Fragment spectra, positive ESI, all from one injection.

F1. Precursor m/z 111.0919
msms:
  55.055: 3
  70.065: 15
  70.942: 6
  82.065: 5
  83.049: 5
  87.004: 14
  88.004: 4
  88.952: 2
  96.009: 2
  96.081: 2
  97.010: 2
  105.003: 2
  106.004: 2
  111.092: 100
Best ion formula, uncertain: C6H11N2+. The call may need more than this one scan. tR 0.1 min.

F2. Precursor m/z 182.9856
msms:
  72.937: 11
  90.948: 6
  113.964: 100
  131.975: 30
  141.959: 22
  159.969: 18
Likely inorganic or metal-containing ion. Confidence 0.80. tR 0.1 min.

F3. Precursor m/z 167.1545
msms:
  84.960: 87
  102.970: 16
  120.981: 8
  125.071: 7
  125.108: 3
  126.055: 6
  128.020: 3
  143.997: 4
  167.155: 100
Best ion formula, uncertain: C10H19N2+. The call may need more than this one scan. Much of the strong signal is not assigned to this ion. tR 0.1 min.

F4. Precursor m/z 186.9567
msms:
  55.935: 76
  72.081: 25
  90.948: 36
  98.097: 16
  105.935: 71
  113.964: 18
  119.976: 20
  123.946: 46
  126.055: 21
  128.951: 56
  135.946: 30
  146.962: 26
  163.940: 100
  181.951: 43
Likely inorganic or metal-containing ion. Confidence 0.80. tR 0.1 min.

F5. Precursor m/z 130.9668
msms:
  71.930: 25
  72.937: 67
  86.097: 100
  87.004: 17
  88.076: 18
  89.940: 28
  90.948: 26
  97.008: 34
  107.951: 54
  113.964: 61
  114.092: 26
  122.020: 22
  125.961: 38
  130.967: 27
Likely iron adduct ion: FeC2H5NO2+. Confidence 0.97. tR 0.1 min.

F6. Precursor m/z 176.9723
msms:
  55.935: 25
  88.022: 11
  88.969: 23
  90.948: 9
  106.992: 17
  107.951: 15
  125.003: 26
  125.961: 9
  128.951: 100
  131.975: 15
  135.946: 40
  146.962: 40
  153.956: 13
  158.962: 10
Likely inorganic or metal-containing ion. Confidence 0.80. tR 0.1 min.

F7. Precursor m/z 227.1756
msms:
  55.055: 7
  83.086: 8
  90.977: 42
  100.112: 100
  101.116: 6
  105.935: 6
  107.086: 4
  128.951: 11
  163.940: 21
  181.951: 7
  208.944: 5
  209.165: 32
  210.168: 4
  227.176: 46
Best ion formula, uncertain: C12H23N2O2+. Confidence 0.81. tR 0.1 min.
Peaks:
- 227.176 C12H23N2O2+ precursor
- 209.165 C12H21N2O+ (H2O lost)
- 107.086 C8H11+
- 100.112 C6H14N+
- 83.086 C6H11+
- 55.055 C4H7+
Possible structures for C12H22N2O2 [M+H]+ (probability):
- 1,8-diazacyclotetradecane-2,7-dione, O=C1CCCCC(=O)NCCCCCCN1 (24%)
- none of these (76%)

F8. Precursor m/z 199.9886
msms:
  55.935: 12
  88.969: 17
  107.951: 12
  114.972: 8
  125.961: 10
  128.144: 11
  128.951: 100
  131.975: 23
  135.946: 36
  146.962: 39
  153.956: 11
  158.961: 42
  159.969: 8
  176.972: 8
Likely inorganic or metal-containing ion. Confidence 0.80. tR 0.1 min.

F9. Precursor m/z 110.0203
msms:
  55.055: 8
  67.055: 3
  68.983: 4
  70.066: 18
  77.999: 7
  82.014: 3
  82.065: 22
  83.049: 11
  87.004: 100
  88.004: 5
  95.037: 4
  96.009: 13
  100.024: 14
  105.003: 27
Likely magnesium adduct ion: MgC2H4N3O+. Confidence 0.91. tR 0.1 min.

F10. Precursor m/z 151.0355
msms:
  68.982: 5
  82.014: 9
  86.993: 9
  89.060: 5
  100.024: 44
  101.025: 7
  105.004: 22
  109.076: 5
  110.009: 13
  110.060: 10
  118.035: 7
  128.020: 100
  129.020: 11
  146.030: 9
Likely magnesium adduct ion: MgC5H7N2O2+. Confidence 0.79. tR 0.1 min.

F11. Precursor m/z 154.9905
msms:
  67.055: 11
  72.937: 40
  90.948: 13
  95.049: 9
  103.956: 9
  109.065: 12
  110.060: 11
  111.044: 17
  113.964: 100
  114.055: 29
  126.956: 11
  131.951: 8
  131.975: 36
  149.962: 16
Likely iron adduct ion: FeC4H7N2O+. Confidence 0.97. tR 0.1 min.

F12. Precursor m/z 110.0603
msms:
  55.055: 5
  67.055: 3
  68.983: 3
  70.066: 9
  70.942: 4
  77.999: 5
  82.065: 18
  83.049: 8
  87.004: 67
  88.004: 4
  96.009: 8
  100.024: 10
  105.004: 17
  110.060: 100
Best ion formula, uncertain: C6H8NO+. A better scan would help confirm this. tR 0.1 min.

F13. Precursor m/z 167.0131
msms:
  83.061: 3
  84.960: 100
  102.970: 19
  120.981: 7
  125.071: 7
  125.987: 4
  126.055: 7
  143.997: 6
Likely inorganic or metal-containing ion. Confidence 0.80. tR 0.1 min.

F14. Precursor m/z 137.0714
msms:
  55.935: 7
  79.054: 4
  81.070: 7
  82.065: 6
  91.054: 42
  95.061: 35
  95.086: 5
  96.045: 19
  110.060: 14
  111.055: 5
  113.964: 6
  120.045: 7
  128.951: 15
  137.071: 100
Ion formula C7H9N2O+; adduct and structure open. Confidence 0.91. tR 0.1 min.
Peaks:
- 137.071 C7H9N2O+ precursor
- 120.045 C7H6NO+ (NH3 lost)
- 111.055 C5H7N2O+ (C2H2 lost)
- 110.060 C6H8NO+ (HCN lost)
- 96.045 C5H6NO+ (C2H3N lost)
- 95.061 C5H7N2+ (C2H2O lost)
- 82.065 C5H8N+ (C2HNO lost)
- 81.070 C6H9+ (CN2O lost)
- 79.054 C6H7+ (CH2N2O lost)

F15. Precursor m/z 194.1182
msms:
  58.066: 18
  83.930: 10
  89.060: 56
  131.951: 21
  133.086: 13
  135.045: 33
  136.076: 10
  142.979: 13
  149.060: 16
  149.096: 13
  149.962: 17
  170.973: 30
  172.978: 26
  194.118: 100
Ion formula C11H16NO2+; adduct and structure open. A better scan would help confirm this. Confidence 0.92. tR 0.2 min.
Peaks:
- 194.118 C11H16NO2+ precursor
- 149.096 C10H13O+ (CH3NO lost)
- 149.060 C9H9O2+ (C2H7N lost)
- 136.076 C8H10NO+ (C3H6O lost)
- 135.045 C8H7O2+ (C3H9N lost)
- 58.066 C3H8N+

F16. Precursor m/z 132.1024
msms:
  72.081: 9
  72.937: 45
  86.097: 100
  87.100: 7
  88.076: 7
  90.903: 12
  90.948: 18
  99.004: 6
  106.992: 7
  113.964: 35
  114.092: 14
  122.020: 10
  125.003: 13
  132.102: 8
C6H14NO2+; most likely C6H13NO2 as [M+H]+. No structure assigned. Much of the strong signal is not assigned to this ion. tR 0.2 min.

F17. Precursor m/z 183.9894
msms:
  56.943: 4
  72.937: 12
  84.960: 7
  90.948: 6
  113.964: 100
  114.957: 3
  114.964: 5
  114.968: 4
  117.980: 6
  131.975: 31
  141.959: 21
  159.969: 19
Likely inorganic or metal-containing ion. Confidence 0.80. tR 0.2 min.

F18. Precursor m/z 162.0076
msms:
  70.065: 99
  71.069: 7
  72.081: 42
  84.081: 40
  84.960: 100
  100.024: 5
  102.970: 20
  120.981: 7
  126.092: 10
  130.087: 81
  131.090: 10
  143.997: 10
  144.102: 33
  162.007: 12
Likely magnesium adduct ion: MgC3H8NO3S+. A better scan would help confirm this. Confidence 0.71. tR 0.2 min.

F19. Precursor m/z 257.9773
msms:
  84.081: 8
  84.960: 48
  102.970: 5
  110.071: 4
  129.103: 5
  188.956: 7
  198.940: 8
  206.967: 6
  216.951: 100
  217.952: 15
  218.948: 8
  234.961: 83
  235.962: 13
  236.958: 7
Likely inorganic or metal-containing ion. Confidence 0.80. tR 0.2 min.

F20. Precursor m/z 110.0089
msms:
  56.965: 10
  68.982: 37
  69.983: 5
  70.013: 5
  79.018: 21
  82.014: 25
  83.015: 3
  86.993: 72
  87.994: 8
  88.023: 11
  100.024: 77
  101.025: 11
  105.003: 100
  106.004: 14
Likely magnesium adduct ion: MgC3H4NO2+. Confidence 0.96. tR 0.2 min.

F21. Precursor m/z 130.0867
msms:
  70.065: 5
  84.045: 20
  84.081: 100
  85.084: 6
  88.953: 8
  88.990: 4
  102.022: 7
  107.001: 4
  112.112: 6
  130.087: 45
C6H12NO2+; most likely C6H11NO2 as [M+H]+. No structure assigned. Class: Carboxylic acids and derivatives. A better scan would help confirm this. Confidence 0.91. tR 0.2 min.
Peaks:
- 130.087 C6H12NO2+ precursor
- 84.081 C5H10N+ (CH2O2 lost)
- 84.045 C4H6NO+ (C2H6O lost)
- 70.065 C4H8N+ (C2H4O2 lost)
Possible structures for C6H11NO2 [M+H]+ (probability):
- Pipecolic acid, O=C(O)C1CCCCN1 (11%)
- cycloleucine, NC1(C(=O)O)CCCC1 (4%)
- 2-iminohexanoic acid, CCCCC(=N)C(=O)O (3%)
- none of these (82%)

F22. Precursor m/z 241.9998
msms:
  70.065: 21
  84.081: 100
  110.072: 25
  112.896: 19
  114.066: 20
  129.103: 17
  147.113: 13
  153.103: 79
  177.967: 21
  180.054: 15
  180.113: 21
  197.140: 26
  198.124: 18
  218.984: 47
Likely inorganic or metal-containing ion. A better scan would help confirm this. Confidence 0.78. tR 0.2 min.

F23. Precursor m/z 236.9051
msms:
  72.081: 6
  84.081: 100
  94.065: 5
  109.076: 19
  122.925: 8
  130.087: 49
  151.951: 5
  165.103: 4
Unknown. tR 0.2 min.

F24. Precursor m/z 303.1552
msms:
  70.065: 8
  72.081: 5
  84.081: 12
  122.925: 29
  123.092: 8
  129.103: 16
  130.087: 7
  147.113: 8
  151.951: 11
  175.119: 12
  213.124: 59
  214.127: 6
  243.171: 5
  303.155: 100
Best ion formula, uncertain: C13H23N2O6+. The call may need more than this one scan. Confidence 0.66. tR 0.2 min.
Peaks:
- 303.155 C13H23N2O6+ precursor
- 213.124 C10H17N2O3+ (C3H6O3 lost)
- 147.113 C6H15N2O2+
- 130.087 C6H12NO2+
- 129.103 C6H13N2O+
- 123.092 C7H11N2+
- 84.081 C5H10N+
- 72.081 C4H10N+
- 70.065 C4H8N+
Possible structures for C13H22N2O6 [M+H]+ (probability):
- Mycosporine glutaminol, COC1=C(NC(CO)CCC(N)=O)CC(O)(CO)CC1=O (39%)
- Mycosporine-ornithine, COC1=C(NCCCC(N)C(=O)O)CC(O)(CO)CC1=O (4%)
- none of these (57%)

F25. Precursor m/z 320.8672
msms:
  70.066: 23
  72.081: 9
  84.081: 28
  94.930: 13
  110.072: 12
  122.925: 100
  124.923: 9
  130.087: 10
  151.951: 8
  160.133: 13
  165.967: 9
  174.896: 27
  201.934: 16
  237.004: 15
Likely inorganic or metal-containing ion. A better scan would help confirm this. Confidence 0.78. tR 0.2 min.

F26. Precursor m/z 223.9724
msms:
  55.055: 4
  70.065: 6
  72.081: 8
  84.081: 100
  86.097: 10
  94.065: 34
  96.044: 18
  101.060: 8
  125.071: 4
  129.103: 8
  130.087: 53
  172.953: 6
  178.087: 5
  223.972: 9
No annotation. tR 0.2 min.

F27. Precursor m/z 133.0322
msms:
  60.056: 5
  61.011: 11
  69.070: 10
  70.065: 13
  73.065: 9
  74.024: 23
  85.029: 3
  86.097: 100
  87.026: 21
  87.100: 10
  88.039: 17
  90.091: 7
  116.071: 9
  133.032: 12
Mass differences fit CH2O2 to 87.026. By mass alone: 73.065 C4H9O+, 69.070 C5H9+. tR 0.3 min.

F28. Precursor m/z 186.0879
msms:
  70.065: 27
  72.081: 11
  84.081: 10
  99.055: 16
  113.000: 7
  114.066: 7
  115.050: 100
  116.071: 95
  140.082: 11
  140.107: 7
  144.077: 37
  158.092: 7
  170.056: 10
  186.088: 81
Best ion formula, uncertain: C7H12N3O3+. Confidence 0.81. tR 0.3 min.
Peaks:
- 186.088 C7H12N3O3+ precursor
- 170.056 C6H8N3O3+ (CH4 lost)
- 158.092 C6H12N3O2+ (CO lost)
- 144.077 C5H10N3O2+ (C2H2O lost)
- 140.082 C6H10N3O+ (CH2O2 lost)
- 116.071 C5H10NO2+ (C2H2N2O lost)
- 115.050 C4H7N2O2+ (C3H5NO lost)
- 114.066 C4H8N3O+ (C3H4O2 lost)
- 99.055 C4H7N2O+ (C3H5NO2 lost)
- 84.081 C5H10N+
- 72.081 C4H10N+
- 70.065 C4H8N+
Possible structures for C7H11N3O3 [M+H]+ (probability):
- N=C(N)C(=O)N1CCCC1C(=O)O (in silico) (11%)
- none of these (89%)

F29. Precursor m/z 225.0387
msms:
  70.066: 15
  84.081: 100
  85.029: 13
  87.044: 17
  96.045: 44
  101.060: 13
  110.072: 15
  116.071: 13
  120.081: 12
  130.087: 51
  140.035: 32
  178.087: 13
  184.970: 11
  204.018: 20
Best ion formula, uncertain: C6H10KN4O3+. Another ion of the same compound would help confirm this. Confidence 0.53. tR 0.3 min.
Peaks:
- 116.071 C5H10NO2+
- 110.072 C5H8N3+
- 96.045 C5H6NO+
- 87.044 C4H7O2+
- 85.029 C4H5O2+
- 84.081 C5H10N+
- 70.066 C4H8N+

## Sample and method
Source: Homo sapiens
Acquired on: Q Exactive
Preparation in this study: Fecal samples analysed by untargeted LC-MS on a Q Exactive.
Run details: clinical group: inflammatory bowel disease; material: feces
Data set: IBD Stool Samples Metabolomics
Keywords: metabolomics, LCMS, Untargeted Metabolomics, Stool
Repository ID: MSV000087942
